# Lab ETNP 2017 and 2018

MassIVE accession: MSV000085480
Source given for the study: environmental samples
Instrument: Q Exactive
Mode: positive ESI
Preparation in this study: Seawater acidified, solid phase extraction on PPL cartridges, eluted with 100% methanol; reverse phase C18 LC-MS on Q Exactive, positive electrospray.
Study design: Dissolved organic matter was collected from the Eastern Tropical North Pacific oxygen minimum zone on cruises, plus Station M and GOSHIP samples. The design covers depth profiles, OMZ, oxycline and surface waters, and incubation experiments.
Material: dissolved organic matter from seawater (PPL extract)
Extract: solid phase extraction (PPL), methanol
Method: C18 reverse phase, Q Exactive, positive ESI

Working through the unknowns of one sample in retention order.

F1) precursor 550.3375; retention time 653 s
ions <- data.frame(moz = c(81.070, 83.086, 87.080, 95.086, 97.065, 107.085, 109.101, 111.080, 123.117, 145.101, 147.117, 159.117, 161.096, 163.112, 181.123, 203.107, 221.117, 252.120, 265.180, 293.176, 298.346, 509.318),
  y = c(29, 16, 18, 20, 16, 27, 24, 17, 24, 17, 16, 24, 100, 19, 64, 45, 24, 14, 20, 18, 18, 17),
  annotation = c("C6H9+", "C6H11+", "C5H11O+", "C7H11+", "C6H9O+", "C8H11+", "C8H13+", "C7H11O+", "C9H15+", NA, "C11H15+", "C12H15+", "C11H13O+", "C11H15O+", "C11H17O2+", "C13H15O2+", "C13H17O3+", NA, "C16H25O3+", "C17H25O4+", NA, NA))
Call: Ion formula probably C30H48NO8+. Estimated probability 0.81.

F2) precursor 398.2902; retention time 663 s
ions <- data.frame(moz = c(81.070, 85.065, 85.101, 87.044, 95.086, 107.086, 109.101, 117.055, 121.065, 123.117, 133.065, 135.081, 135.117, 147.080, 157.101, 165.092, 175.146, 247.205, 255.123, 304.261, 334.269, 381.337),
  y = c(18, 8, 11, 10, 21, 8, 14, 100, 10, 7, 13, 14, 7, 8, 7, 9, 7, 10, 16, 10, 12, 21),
  annotation = c("C6H9+", "C5H9O+", "C6H13+", "C4H7O2+", "C7H11+", "C8H11+", "C8H13+", "C5H9O3+", "C8H9O+", "C9H15+", "C9H9O+", "C9H11O+", "C10H15+", "C10H11O+", "C12H13+", "C10H13O2+", NA, "C17H27O+", "C13H19O5+", NA, NA, NA))
Call: Ion formula probably C22H40NO5+. Estimated probability 0.80.

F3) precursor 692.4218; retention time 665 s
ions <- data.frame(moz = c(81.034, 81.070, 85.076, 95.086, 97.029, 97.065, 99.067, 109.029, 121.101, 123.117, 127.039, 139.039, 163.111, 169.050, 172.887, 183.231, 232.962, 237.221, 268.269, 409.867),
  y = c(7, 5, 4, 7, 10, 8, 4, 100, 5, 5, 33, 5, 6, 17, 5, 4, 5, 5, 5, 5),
  annotation = c("C5H5O+", "C6H9+", NA, "C7H11+", "C5H5O2+", "C6H9O+", NA, "C6H5O2+", "C9H13+", "C9H15+", "C6H7O3+", "C7H7O3+", "C11H15O+", "C8H9O4+", NA, NA, NA, "C16H29O+", NA, NA))
Call: Ion formula probably C34H62NO13+. Estimated probability 0.51.

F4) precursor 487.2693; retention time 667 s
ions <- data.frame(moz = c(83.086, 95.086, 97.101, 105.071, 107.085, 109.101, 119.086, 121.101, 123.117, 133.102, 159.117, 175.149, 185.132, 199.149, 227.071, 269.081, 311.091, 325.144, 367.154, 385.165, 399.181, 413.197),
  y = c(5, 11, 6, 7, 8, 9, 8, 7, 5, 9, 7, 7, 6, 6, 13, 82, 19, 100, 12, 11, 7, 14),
  annotation = c("C6H11+", "C7H11+", "C7H13+", "C8H9+", "C8H11+", "C8H13+", "C9H11+", "C9H13+", "C9H15+", "C10H13+", "C12H15+", "C13H19+", "C14H17+", "C15H19+", "C14H11O3+", "C16H13O4+", NA, "C20H21O4+", NA, "C22H25O6+", "C23H27O6+", "C24H29O6+"))
Call: Likely formula C28H38O7 ([M+H]+, ion C28H39O7+). Estimated probability 0.75.

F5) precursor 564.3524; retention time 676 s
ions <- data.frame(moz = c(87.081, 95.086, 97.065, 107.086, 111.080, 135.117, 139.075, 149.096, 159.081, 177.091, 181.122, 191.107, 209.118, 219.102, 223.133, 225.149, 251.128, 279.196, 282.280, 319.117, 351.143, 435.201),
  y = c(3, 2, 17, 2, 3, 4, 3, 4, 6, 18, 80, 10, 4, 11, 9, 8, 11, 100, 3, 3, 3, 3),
  annotation = c(NA, NA, "C6H9O+", NA, NA, NA, NA, "C10H13O+", "C11H11O+", "C11H13O2+", "C11H17O2+", "C12H15O2+", NA, "C13H15O3+", "C13H19O3+", "C13H21O3+", "C14H19O4+", "C17H27O3+", NA, NA, NA, NA))
Call: Likely formula C31H46O8 ([M+NH4]+, ion C31H50NO8+). Estimated probability 0.71.

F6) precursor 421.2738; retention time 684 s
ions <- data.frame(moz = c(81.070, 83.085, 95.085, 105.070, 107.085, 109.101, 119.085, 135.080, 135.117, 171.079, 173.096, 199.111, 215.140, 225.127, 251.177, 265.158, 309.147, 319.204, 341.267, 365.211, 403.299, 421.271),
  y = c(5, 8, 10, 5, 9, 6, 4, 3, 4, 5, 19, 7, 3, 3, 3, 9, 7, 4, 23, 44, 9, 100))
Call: Precursor loses C4H8 to 365.211. Low-mass fragments fit 135.117 C10H15+, 119.085 C9H11+, 109.101 C8H13+, 107.085 C8H11+, 105.070 C8H9+, 95.085 C7H11+, 83.085 C6H11+, 81.070 C6H9+. Formula: undetermined. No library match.

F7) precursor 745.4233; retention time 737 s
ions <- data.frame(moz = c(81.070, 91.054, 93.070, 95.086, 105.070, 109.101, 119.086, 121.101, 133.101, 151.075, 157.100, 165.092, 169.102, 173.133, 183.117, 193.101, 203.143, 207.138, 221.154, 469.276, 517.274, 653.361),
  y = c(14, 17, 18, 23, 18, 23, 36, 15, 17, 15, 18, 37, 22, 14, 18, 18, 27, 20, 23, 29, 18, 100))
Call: Low-mass fragments fit 173.133 C13H17+, 169.102 C13H13+, 165.092 C10H13O2+, 151.075 C9H11O2+, 133.101 C10H13+, 121.101 C9H13+, 119.086 C9H11+, 109.101 C8H13+, 105.070 C8H9+, 95.086 C7H11+, 93.070 C7H9+, 91.054 C7H7+, 81.070 C6H9+. Possible markers: 91.054 (benzyl or tropylium). Tentative formulas, best first: C35H61N4O13+ (96% of fragment height). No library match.
